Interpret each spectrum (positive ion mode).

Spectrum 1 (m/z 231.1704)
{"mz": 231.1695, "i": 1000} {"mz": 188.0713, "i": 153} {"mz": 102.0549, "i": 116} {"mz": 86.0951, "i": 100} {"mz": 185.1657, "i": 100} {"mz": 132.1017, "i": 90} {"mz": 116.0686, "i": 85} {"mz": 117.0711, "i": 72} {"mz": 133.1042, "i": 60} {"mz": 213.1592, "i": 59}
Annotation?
Composition C11H23N2O3+; not identified further. A better scan would help confirm this. Elutes at 2.2 min.

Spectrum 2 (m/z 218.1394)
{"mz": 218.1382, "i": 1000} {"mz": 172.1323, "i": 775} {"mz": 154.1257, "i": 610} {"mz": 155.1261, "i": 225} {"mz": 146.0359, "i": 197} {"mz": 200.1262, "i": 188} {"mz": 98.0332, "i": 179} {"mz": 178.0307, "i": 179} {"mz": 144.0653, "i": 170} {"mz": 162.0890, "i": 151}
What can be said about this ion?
Composition C10H20NO4+; not identified further. Elutes at 2.2 min.

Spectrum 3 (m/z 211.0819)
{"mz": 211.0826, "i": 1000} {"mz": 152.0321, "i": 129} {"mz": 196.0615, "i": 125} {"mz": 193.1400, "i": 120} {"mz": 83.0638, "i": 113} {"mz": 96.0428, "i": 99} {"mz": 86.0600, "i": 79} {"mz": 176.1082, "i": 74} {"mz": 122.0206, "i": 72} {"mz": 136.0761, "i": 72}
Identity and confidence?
Tentative composition C8H11N4O3+. A better scan would help confirm this. Elutes at 2.2 min.

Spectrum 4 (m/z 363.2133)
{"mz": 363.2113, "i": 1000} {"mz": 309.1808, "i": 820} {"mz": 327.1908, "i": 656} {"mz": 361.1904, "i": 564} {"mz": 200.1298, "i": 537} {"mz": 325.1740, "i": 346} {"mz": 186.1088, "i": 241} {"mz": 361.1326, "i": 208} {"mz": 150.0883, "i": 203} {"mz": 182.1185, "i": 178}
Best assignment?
Losses from the precursor: 2 H2O to 327.1908, 3 H2O to 309.1808. Elutes at 2.3 min.

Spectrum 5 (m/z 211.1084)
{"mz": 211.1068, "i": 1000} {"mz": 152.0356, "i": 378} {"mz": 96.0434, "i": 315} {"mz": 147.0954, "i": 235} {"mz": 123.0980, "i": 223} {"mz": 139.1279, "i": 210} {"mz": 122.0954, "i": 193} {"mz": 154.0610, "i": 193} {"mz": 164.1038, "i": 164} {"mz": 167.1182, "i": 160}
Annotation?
Composition C10H15N2O3+; not identified further. A better scan would help confirm this. Elutes at 2.3 min.

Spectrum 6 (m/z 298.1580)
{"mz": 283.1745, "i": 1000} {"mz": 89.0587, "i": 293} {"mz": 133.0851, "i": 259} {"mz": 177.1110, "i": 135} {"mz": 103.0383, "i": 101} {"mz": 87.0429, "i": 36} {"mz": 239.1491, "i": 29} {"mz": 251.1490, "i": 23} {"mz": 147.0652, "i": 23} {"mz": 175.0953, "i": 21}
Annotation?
Small ions: 89.0587 C4H9O2+. Elutes at 2.4 min.

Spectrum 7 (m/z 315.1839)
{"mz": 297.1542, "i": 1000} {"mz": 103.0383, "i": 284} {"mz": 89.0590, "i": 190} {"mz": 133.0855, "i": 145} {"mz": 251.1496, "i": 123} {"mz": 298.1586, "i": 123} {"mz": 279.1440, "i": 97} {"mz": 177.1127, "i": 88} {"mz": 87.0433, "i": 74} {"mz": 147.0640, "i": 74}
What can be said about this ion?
Probably not a sample metabolite as such: magnesium adduct ion, MgC15H31O3S+. Estimated probability 0.50. Elutes at 2.4 min.

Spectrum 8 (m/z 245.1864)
{"mz": 86.0958, "i": 1000}[C5H12N+ (C7H13NO3 lost)] {"mz": 245.1851, "i": 220}[C12H25N2O3+ (precursor)] {"mz": 214.0867, "i": 166} {"mz": 229.1080, "i": 116} {"mz": 199.1778, "i": 91} {"mz": 132.0999, "i": 65} {"mz": 87.0993, "i": 49} {"mz": 153.1147, "i": 41} {"mz": 186.0882, "i": 41} {"mz": 230.1207, "i": 38}
What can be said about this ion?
C12H25N2O3+; most likely C12H24N2O3 as [M+H]+. No structure assigned. A better scan would help confirm this. Estimated probability 0.85. Elutes at 2.4 min.
Candidates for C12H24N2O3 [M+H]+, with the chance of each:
  Leucylleucine, CC(C)CC(N)C(=O)NC(CC(C)C)C(=O)O 0.24
  H-Leu-Ile-OH, CCC(C)C(NC(=O)C(N)CC(C)C)C(=O)O 0.07
  H-Ile-Leu-OH, CCC(C)C(N)C(=O)NC(CC(C)C)C(=O)O 0.05
  not listed 0.64

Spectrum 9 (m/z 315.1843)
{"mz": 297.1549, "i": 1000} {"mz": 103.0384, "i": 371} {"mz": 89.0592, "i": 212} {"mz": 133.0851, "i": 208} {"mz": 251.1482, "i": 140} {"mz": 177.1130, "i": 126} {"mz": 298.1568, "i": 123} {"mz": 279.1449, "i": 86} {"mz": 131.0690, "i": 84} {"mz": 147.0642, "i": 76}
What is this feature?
Probably not a sample metabolite as such: magnesium adduct ion, MgC15H31O3S+. Estimated probability 0.50. Elutes at 2.4 min.

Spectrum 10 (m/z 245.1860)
{"mz": 86.0952, "i": 1000}[C5H12N+ (C7H13NO3 lost)] {"mz": 245.1847, "i": 521}[C12H25N2O3+ (precursor)] {"mz": 87.0976, "i": 71} {"mz": 132.1000, "i": 38} {"mz": 199.1784, "i": 28} {"mz": 129.1030, "i": 24} {"mz": 86.0636, "i": 21}
Best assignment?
C12H25N2O3+; most likely C12H24N2O3 as [M+H]+. No structure assigned. A better scan would help confirm this. Estimated probability 0.85. Elutes at 2.4 min.
Candidates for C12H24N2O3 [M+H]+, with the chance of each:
  Leucylleucine, CC(C)CC(N)C(=O)NC(CC(C)C)C(=O)O 0.24
  H-Leu-Ile-OH, CCC(C)C(NC(=O)C(N)CC(C)C)C(=O)O 0.07
  H-Ile-Leu-OH, CCC(C)C(N)C(=O)NC(CC(C)C)C(=O)O 0.05
  not listed 0.64

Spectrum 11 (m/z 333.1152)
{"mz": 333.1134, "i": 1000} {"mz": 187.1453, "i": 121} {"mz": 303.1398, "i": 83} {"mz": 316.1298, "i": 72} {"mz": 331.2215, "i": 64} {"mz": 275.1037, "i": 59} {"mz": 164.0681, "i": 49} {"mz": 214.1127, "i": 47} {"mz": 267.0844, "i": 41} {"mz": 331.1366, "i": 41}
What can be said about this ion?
Tentative composition C12H22NaO9+. A better scan would help confirm this. Elutes at 2.4 min.

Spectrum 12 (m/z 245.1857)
{"mz": 86.0955, "i": 1000}[C5H12N+ (C7H13NO3 lost)] {"mz": 245.1867, "i": 513}[C12H25N2O3+ (precursor)] {"mz": 132.1013, "i": 47}[C6H14NO2+ (C6H11NO lost)] {"mz": 199.1821, "i": 40} {"mz": 200.1833, "i": 29} {"mz": 87.1002, "i": 27} {"mz": 221.0399, "i": 22} {"mz": 227.1020, "i": 21} {"mz": 182.0309, "i": 21}
Identity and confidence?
C12H25N2O3+; most likely C12H24N2O3 as [M+H]+. No structure assigned. A better scan would help confirm this. Estimated probability 0.85. Elutes at 2.4 min.
Candidates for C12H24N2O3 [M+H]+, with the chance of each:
  Leucylleucine, CC(C)CC(N)C(=O)NC(CC(C)C)C(=O)O 0.24
  H-Leu-Ile-OH, CCC(C)C(NC(=O)C(N)CC(C)C)C(=O)O 0.07
  H-Ile-Leu-OH, CCC(C)C(N)C(=O)NC(CC(C)C)C(=O)O 0.05
  not listed 0.64

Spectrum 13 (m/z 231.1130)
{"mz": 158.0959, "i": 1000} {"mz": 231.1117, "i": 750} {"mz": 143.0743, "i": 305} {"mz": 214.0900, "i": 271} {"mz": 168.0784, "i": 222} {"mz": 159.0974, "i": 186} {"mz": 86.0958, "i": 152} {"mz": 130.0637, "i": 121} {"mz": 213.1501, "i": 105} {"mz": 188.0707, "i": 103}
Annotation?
C13H15N2O2+; most likely C13H14N2O2 as [M+H]+. No structure assigned. Elutes at 2.4 min.

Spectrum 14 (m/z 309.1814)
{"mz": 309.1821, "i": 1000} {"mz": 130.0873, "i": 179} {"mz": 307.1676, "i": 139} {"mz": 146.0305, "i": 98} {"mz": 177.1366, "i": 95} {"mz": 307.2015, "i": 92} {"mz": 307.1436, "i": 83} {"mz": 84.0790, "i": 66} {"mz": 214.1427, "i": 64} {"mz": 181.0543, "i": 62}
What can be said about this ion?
Tentative composition C16H25N2O4+. A better scan would help confirm this. Elutes at 2.4 min.

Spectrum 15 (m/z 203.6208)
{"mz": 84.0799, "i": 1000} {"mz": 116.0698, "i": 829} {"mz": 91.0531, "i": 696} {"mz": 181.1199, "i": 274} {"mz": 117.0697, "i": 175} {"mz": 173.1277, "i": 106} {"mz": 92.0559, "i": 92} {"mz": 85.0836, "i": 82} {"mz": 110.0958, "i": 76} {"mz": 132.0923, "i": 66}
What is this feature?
Not annotated. Elutes at 2.5 min.

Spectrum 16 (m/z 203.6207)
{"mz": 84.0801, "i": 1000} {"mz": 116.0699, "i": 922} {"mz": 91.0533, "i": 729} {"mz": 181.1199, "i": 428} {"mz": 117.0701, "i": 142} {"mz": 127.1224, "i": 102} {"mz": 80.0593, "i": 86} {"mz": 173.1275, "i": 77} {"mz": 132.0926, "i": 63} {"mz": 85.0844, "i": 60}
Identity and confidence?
Unassigned. Elutes at 2.5 min.

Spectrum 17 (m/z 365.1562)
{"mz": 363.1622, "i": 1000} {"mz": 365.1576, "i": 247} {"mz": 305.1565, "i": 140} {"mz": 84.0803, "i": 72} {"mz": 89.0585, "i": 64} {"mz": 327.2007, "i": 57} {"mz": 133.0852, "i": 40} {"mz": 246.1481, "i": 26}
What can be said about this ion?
Small ions: 89.0585 C4H9O2+, 84.0803 C5H10N+. Elutes at 2.5 min.

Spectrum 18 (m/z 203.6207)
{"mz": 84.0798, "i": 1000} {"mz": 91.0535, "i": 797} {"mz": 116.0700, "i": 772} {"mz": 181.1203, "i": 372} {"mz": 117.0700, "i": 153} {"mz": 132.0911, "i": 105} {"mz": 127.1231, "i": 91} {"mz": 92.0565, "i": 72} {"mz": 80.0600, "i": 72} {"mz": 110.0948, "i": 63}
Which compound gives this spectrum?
Not annotated. Elutes at 2.5 min.

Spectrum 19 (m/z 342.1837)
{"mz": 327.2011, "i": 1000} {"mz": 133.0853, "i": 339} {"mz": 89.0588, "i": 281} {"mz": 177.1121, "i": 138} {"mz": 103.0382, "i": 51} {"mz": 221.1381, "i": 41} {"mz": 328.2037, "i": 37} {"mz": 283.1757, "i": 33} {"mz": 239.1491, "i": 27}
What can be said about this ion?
Probably not a sample metabolite as such: magnesium adduct ion, MgC18H28N3S+. Estimated probability 0.64. Elutes at 2.5 min.

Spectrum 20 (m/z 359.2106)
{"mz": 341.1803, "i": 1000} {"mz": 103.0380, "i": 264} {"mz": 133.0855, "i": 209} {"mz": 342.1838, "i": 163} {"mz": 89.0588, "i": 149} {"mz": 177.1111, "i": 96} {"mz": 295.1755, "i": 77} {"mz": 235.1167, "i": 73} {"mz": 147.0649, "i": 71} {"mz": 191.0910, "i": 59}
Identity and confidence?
Probably not a sample metabolite as such: magnesium adduct ion, MgC17H35O4S+. Estimated probability 0.81. Elutes at 2.5 min.

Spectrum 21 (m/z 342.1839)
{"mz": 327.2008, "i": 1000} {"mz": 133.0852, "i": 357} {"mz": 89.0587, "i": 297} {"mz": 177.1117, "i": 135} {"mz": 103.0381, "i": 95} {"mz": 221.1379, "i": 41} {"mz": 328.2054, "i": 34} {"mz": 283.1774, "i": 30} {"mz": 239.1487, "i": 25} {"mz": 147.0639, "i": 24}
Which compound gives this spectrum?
Probably not a sample metabolite as such: magnesium adduct ion, MgC18H28N3S+. Estimated probability 0.64. Elutes at 2.5 min.

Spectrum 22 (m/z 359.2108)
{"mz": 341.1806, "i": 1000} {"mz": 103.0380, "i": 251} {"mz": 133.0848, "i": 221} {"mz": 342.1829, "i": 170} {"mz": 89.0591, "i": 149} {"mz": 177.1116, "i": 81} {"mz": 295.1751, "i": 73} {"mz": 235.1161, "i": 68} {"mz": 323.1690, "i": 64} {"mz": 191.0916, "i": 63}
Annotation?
Probably not a sample metabolite as such: magnesium adduct ion, MgC17H35O4S+. Estimated probability 0.81. Elutes at 2.6 min.

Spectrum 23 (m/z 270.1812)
{"mz": 116.0707, "i": 1000}[C5H10NO2+ (C8H14N2O lost)] {"mz": 270.1818, "i": 805}[C13H24N3O3+ (precursor)] {"mz": 84.0801, "i": 560}[C5H10N+ (C8H14N2O3 lost)] {"mz": 91.0536, "i": 530}[C7H7+ (C6H17N3O3 lost)] {"mz": 198.1127, "i": 505}[C10H16NO3+ (C3H8N2 lost)] {"mz": 238.1362, "i": 427} {"mz": 189.1062, "i": 370} {"mz": 110.0957, "i": 322}[C7H12N+ (C6H12N2O3 lost)] {"mz": 150.0862, "i": 200}[C4H12N3O3+ (C9H12 lost)] {"mz": 261.1337, "i": 200}
What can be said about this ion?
Tentative composition C13H24N3O3+. Another ion of the same compound would help confirm this. Estimated probability 0.74. Elutes at 2.6 min.

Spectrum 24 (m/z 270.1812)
{"mz": 116.0703, "i": 1000}[C5H10NO2+ (C8H14N2O lost)] {"mz": 198.1124, "i": 344}[C10H16NO3+ (C3H8N2 lost)] {"mz": 238.1337, "i": 335} {"mz": 261.1431, "i": 323} {"mz": 200.1268, "i": 275}[C10H18NO3+ (C3H6N2 lost)] {"mz": 189.1098, "i": 254} {"mz": 84.0794, "i": 221}[C5H10N+ (C8H14N2O3 lost)] {"mz": 253.1491, "i": 190} {"mz": 252.1687, "i": 169}[C13H22N3O2+ (H2O lost)] {"mz": 164.1067, "i": 156}[C10H14NO+ (C3H10N2O2 lost)]
Which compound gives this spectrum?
Tentative composition C13H24N3O3+. Estimated probability 0.59. Elutes at 2.6 min.

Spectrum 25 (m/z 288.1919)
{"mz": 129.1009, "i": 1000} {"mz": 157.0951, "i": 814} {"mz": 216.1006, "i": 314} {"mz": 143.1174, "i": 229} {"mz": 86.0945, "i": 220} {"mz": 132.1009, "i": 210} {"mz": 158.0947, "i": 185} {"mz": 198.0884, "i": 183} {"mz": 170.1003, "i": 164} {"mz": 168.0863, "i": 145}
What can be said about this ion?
Composition C13H26N3O4+; not identified further. A better scan would help confirm this. Elutes at 2.6 min.

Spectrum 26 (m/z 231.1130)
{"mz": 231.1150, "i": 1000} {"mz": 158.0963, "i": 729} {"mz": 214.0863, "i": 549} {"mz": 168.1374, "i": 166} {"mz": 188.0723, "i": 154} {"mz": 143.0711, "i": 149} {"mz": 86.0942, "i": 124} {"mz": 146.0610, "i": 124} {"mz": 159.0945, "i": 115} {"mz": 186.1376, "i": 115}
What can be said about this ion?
Losses from the precursor: NH3 to 214.0863. Candidate ion formulas, none certain: C13H15N2O2+, score 0.70. The first would be C13H14N2O2 as [M+H]+. If C13H15N2O2+: fragments: 214.0863 C13H12NO2+, 158.0963 C11H12N+. Elutes at 2.6 min.

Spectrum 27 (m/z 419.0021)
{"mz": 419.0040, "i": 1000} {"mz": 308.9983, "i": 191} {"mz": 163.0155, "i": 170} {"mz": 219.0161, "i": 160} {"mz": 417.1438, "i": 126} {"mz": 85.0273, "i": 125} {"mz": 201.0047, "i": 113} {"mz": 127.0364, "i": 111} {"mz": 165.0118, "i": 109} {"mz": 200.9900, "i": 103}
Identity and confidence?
Tentative composition C12H19Cl3NaO8+. A better scan would help confirm this. Elutes at 2.6 min.

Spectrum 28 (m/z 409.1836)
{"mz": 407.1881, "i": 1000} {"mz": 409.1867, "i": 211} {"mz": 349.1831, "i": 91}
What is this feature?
Tentative composition C16H34KO9+. Another ion of the same compound would help confirm this. Much of the strong signal is not assigned to this ion. Elutes at 2.7 min.

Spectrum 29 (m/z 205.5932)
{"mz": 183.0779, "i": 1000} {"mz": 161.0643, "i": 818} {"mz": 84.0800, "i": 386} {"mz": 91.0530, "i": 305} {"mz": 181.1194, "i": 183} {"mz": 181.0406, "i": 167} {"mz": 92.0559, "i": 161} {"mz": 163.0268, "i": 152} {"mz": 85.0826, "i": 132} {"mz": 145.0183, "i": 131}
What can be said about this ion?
Unknown. Elutes at 2.7 min.

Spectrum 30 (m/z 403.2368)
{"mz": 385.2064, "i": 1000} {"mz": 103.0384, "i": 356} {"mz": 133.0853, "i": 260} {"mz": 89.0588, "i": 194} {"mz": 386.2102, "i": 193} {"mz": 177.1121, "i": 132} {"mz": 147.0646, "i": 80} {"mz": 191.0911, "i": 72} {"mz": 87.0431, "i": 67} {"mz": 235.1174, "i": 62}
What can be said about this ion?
Probably not a sample metabolite as such: magnesium adduct ion, MgC14H36N4O6Na+. Estimated probability 0.73. Elutes at 2.7 min.

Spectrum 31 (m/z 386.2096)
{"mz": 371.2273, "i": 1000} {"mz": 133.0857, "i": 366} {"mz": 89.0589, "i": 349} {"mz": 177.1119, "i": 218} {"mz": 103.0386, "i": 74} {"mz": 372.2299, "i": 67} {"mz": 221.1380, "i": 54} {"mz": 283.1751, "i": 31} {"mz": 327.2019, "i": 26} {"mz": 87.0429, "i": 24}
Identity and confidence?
Small ions: 103.0386 C4H7O3+, 89.0589 C4H9O2+. Elutes at 2.7 min.

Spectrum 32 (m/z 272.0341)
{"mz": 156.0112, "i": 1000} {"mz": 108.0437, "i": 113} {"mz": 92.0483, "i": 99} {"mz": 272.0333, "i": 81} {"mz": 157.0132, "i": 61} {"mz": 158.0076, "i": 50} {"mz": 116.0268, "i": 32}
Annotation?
[M+H]+ of C9H10N4O2S2, probably sulfamethizole, Cc1nnc(NS(=O)(=O)c2ccc(N)cc2)s1. What was isolated is the M+1 isotope of that ion. Estimated probability 0.73. Elutes at 2.7 min.

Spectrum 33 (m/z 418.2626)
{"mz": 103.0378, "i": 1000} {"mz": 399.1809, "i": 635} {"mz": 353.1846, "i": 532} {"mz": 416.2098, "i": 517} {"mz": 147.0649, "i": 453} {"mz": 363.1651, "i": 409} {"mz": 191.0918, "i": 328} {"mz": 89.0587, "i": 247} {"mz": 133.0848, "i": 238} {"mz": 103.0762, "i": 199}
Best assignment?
Tentative composition C21H40NO5S+. The call may need more than this one scan. Elutes at 2.7 min.

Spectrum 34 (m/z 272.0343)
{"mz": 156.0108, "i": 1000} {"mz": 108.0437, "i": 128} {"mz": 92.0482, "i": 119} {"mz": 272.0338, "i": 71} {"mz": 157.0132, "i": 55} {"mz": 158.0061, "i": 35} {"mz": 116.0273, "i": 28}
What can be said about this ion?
[M+H]+ of C9H10N4O2S2, probably sulfamethizole, Cc1nnc(NS(=O)(=O)c2ccc(N)cc2)s1. What was isolated is the M+1 isotope of that ion. Estimated probability 0.75. Elutes at 2.7 min.

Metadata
Organism: Homo sapiens
MS platform: maXis
Study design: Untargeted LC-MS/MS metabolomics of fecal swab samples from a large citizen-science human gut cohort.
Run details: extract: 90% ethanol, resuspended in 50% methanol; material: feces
Study: AmericanGut3K dataset
Repository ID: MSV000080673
